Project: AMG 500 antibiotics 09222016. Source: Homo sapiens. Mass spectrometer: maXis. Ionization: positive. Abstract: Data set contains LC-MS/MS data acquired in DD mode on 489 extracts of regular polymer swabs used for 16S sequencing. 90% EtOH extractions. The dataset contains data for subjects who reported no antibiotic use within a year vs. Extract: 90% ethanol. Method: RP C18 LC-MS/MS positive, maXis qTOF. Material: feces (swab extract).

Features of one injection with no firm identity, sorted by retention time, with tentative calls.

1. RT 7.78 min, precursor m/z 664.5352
171.1395;8
199.1687;25 [C12H23O2+]
227.2007;100 [C14H27O2+]
228.2044;11
255.2319;21 [C16H31O2+]
256.2344;4
283.2626;7 [C18H35O2+]
664.5355;19 [C36H74NO9+ (precursor)]
Annotation?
[M+NH4]+ of C36H70O9; a weak lead is CCCCCCCCCCCCCCCC(=O)OCCOCCOCCOCCOCCOCCOC(=O)CCCCCCC or something close to it.
Ranked candidates for C36H70O9 [M+NH4]+: CCCCCCCCCCCCCCCC(=O)OCCOCCOCCOCCOCCOCCOC(=O)CCCCCCC, p=29%; CCCCCCCCCCCC(=O)OCCOCCOCCOCCOCCOCCOC(=O)CCCCCCCCCCC, p=28%; CCCCCCCCCCCCCC(=O)OCCOCCOCCOCCOCCOCCOC(=O)CCCCCCCCC (in silico), p=4%; something else, p=39%

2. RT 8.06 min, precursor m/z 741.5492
227.2002;3 [C14H27O2+]
228.2053;1
255.2322;2 [C16H31O2+]
256.2340;2
513.3404;1 [C26H50NaO8+]
541.3701;1 [C28H54NaO8+]
737.5942;1
738.5969;1
741.5493;100 [C40H78NaO10+ (precursor)]
What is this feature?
Ion formula probably C40H78NaO10+.
Ranked candidates for C40H78O10 [M+Na]+: CCCCCCCCCCCCCC(=O)OCCOCCOCCOCCOCCOCCOCCOC(=O)CCCCCCCCCCC (in silico), p=20%; something else, p=80%

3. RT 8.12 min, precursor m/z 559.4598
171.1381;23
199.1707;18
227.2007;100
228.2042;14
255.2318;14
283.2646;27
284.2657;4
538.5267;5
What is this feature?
Ranked ion formulas (unconfirmed): C32H63O7+, score 0.09.

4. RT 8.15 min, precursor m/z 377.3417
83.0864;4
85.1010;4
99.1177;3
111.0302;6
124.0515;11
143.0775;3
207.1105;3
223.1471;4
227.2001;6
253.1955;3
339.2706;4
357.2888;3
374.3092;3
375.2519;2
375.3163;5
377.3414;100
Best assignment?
Ion C25H45O2+, likely [M+H]+ of C25H44O2; structure open.

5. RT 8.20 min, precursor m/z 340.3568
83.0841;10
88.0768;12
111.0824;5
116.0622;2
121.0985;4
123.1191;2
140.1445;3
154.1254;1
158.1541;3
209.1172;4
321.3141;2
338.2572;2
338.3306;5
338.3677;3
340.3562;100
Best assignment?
Ion formula probably C22H46NO+. This scan alone may not settle the call.

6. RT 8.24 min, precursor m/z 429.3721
85.0990;3
107.0847;4 [C8H11+]
135.0783;8
137.0963;11 [C9H13O+]
149.0960;13 [C10H13O+]
151.0753;4 [C9H11O2+]
159.1146;5
163.1103;11
165.0912;76 [C10H13O2+]
166.0948;5
167.0719;10
175.0724;4
175.1112;7 [C12H15O+]
176.0848;6
177.0909;14 [C11H13O2+]
179.1003;4
188.1167;4
189.1276;4 [C13H17O+]
191.1056;15 [C12H15O2+]
192.1098;6
203.1281;6
205.1215;12 [C13H17O2+]
207.0995;4
219.1368;7 [C14H19O2+]
233.1509;4
303.2328;4 [C20H31O2+]
427.3987;4
429.3740;100 [C29H49O2+ (precursor)]
Best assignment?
Ion formula probably C29H49O2+.
Ranked candidates: CC(C)=CCCC(C)CCCC(C)CCCC1(C)CCc2c(C)c(O)c(C)c(C)c2O1 as [M+H]+, p=19%; Tocopherylquinone, CC1=C(C)C(=O)C(CCC(C)(O)CCCC(C)CCCC(C)CCCC(C)C)=C(C)C1=O as [M+H-H2O]+, p=9%; C=C(C)C(CCC(C)CCCC(C)C)CCC1(C)CCc2c(C)c(O)c(C)c(C)c2O1 as [M+H]+, p=3%; something else, p=69%

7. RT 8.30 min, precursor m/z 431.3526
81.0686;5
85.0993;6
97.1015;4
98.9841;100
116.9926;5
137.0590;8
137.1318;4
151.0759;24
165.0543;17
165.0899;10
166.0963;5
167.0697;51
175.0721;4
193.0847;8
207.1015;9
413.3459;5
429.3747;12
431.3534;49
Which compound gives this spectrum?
The ion is C28H47O3+. This scan alone may not settle the call.

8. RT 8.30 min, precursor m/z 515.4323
176.9603;4
227.1998;100 [C14H27O2+]
228.2013;12
255.2329;11 [C16H31O2+]
283.2597;6
512.4958;5
Identity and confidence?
Ion formula probably C30H59O6+. This scan alone may not settle the call.
Ranked candidates for C30H58O6 [M+H]+: 2-[2-(2-dodecanoyloxyethoxy)ethoxy]ethyl dodecanoate, CCCCCCCCCCCC(=O)OCCOCCOCCOC(=O)CCCCCCCCCCC, p=14%; something else, p=86%

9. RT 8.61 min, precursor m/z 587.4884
199.1696;26 [C12H23O2+]
200.1735;5
227.2008;95 [C14H27O2+]
228.2037;15
255.2323;100 [C16H31O2+]
256.2344;15
283.2630;21 [C18H35O2+]
284.2662;4
Identity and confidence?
Ion formula probably C34H67O7+.

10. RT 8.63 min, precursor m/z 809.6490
199.1691;1 [C12H23O2+]
227.1996;2 [C14H27O2+]
255.2317;1 [C16H31O2+]
283.2641;3 [C18H35O2+]
284.2651;2
311.2942;5 [C20H39O2+]
312.2969;3
313.2996;1
805.6179;1
805.7003;2
806.7029;1
809.6472;100 [C46H90NaO9+ (precursor)]
What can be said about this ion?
[M+Na]+ of C46H90O9; a weak lead is CCCCCCCCCCCCCCCCCC(=O)OCCOCCOCCOCCOCCOCCOC(=O)CCCCCCCCCCCCCCC or something close to it. This ion alone may not settle the call.

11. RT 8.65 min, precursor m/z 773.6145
227.2002;100 [C14H27O2+]
228.2036;18
309.2787;82 [C20H37O2+]
310.2828;15
311.2940;15 [C20H39O2+]
769.5761;42
770.5824;41
771.5865;14
Identity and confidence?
Ion formula probably C44H85O10+.
Ranked candidates for C44H84O10 [M+H]+: CCCCCCCCC=CCCCCCCCC(=O)OCCOCCOCCOCCOCCOCCOCCOC(=O)CCCCCCCCCCC (in silico), p=22%; something else, p=78%

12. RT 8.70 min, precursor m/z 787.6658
283.2631;97 [C18H35O2+]
284.2661;16
311.2945;100 [C20H39O2+]
312.2970;19
What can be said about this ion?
[M+H]+ of C46H90O9; a weak lead is CCCCCCCCCCCCCCCCCC(=O)OCCOCCOCCOCCOCCOCCOC(=O)CCCCCCCCCCCCCCC or something close to it.
Ranked candidates for C46H90O9 [M+H]+: CCCCCCCCCCCCCCCCCC(=O)OCCOCCOCCOCCOCCOCCOC(=O)CCCCCCCCCCCCCCC, p=65%; something else, p=35%

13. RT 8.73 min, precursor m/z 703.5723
227.2005;92 [C14H27O2+]
228.2040;14
255.2319;100 [C16H31O2+]
256.2348;15
283.2630;99 [C18H35O2+]
284.2670;16
Identity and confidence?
[M+H]+ of C40H78O9; probably CCCCCCCCCCCCCCCC(=O)OCCOCCOCCOCCOCCOCCOC(=O)CCCCCCCCCCC or a near isomer.

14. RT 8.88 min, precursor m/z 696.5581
76.0392;7 [C2H6NO2+]
119.0836;5
121.1017;5 [C9H13+]
131.0860;4 [C10H11+]
135.1163;4 [C10H15+]
149.1332;5 [C11H17+]
158.0810;6 [C7H12NO3+]
159.1166;5 [C12H15+]
173.1331;5 [C13H17+]
177.1274;4 [C12H17O+]
323.2725;13 [C24H35+]
341.2837;17 [C24H37O+]
342.2872;4
414.3012;5 [C26H40NO3+]
416.3160;100 [C26H42NO3+]
417.3198;31
Annotation?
[M+H]+ of C44H73NO5; probably CCCCCC=CCC=CCCCCCCCC(=O)OC1CCC2(C)C(CCC3C2CCC2(C)C(C(C)CCC(=O)NCC(=O)O)CCC32)C1 or a near isomer. Likely class: Steroids and steroid derivatives.
Ranked candidates for C44H73NO5 [M+H]+: CCCCCC=CCC=CCCCCCCCC(=O)OC1CCC2(C)C(CCC3C2CCC2(C)C(C(C)CCC(=O)NCC(=O)O)CCC32)C1, p=73%; something else, p=27%

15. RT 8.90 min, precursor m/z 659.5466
227.2010;96 [C14H27O2+]
228.2044;11
255.2317;72 [C16H31O2+]
256.2355;11
283.2640;100 [C18H35O2+]
284.2684;15
Best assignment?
Ion formula probably C38H75O8+. This ion alone may not settle the call.

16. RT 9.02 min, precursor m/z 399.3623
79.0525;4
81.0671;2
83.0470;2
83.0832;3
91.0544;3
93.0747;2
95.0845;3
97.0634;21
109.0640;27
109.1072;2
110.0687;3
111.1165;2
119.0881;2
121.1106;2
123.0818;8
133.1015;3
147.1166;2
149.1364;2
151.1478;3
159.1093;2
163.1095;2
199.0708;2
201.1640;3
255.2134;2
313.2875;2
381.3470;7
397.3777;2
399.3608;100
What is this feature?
The ion is C28H47O+. This scan alone may not settle the call.

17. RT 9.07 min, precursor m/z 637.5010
227.2020;1
236.2377;3 [C16H30N+]
250.2526;1 [C17H32N+]
252.2673;4 [C17H34N+]
253.2714;1
264.2684;16 [C18H34N+]
265.2734;2
268.3016;1
282.2796;2 [C18H36NO+]
283.2629;1 [C18H35O2+]
311.2956;1 [C20H39O2+]
357.2804;1
590.5773;1
602.5873;4
603.5880;2
617.6026;1
620.5994;6
621.5971;3
622.6083;1
637.5012;100 [C33H69N2O9+ (precursor)]
Which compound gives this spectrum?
Tentatively the lipid HexCer 27:0;O3 (C33H65NO9, [M+NH4]+). This scan alone may not settle the call.

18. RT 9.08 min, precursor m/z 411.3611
79.0533;2 [C6H7+]
83.0848;37 [C6H11+]
84.0901;3
95.0894;3
97.0624;16
97.0989;7
105.0696;2 [C8H9+]
107.0856;3 [C8H11+]
109.0640;7 [C7H9O+]
109.1011;5 [C8H13+]
119.0836;3
121.0617;2
121.0967;2
123.0768;2
123.1193;2
139.1505;4
150.1265;2
161.0975;5
187.1398;3
217.1625;2
227.1731;2
253.1970;2
256.2156;2
371.2675;3
395.3686;3
409.3421;3
409.3935;2
411.3638;100 [C29H47O+ (precursor)]
What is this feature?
Ion formula probably C29H47O+.
Ranked candidates for C29H46O [M+H]+: Stigmasta-4,22-dien-3-one, CCC(C=CC(C)C1CCC2C3CCC4=CC(=O)CCC4(C)C3CCC12C)C(C)C, p=15%; CCC(=CCC(C)C)C(C)C1CCC2C3CCC4=CC(=O)CCC4(C)C3CCC12C, p=11%; CC=C(CCC(C)C1CCC2C3CCC4=CC(=O)CCC4(C)C3CCC12C)C(C)C, p=4%; C=C(CCC(C)C1CCC2C3CCC4=CC(=O)CCC4(C)C3CCC12C)C(C)(C)C, p=4%; something else, p=66%

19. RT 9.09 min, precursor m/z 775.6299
227.2003;100 [C14H27O2+]
228.2033;15
255.2317;78 [C16H31O2+]
256.2360;10
283.2630;73 [C18H35O2+]
284.2671;15
311.2945;97 [C20H39O2+]
312.2977;20
Best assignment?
Ion formula probably C44H87O10+. This ion alone may not settle the call.
